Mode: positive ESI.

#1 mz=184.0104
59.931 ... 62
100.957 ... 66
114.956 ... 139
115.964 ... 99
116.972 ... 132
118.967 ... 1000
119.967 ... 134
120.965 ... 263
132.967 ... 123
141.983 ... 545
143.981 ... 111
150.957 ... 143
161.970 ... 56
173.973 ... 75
Reads as inorganic or metal-containing ion. (p = 0.80). Retention time: 11.7 min.

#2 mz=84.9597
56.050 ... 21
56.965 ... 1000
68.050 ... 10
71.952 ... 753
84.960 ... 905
Reads as inorganic or metal-containing ion. This scan alone may not settle the call. (p = 0.78). Retention time: 12.1 min.

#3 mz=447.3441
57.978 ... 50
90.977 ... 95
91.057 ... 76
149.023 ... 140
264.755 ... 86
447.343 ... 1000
Tentative composition C26H48NaO4+. Retention time: 9.9 min.

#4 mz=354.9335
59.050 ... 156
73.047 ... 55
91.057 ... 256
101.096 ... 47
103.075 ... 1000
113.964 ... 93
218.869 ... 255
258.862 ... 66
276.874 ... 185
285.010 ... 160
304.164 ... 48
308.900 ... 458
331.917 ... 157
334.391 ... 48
Reads as inorganic or metal-containing ion. This scan alone may not settle the call. (p = 0.73). Retention time: 9.2 min.

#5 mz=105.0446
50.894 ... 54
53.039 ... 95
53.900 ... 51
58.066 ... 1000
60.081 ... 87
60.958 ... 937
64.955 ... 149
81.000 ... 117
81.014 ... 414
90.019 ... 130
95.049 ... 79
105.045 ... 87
Unknown. Retention time: 5.8 min.

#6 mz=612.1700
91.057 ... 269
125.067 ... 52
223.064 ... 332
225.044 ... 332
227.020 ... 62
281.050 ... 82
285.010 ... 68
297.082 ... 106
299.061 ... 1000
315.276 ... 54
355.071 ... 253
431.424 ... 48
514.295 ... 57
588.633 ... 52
Reads as siloxane background ion. (p = 0.95). Retention time: 9.8 min.

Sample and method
Source given for the study: food fermentation metagenome
Mass spectrometer: Q Exactive
Preparation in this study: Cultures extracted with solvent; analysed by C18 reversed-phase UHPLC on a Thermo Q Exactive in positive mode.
Method: C18 RP-UHPLC positive, Q Exactive
Project: cheese cultures - Jan 2018
Keywords: cheese, bacteria, fungi, untargeted
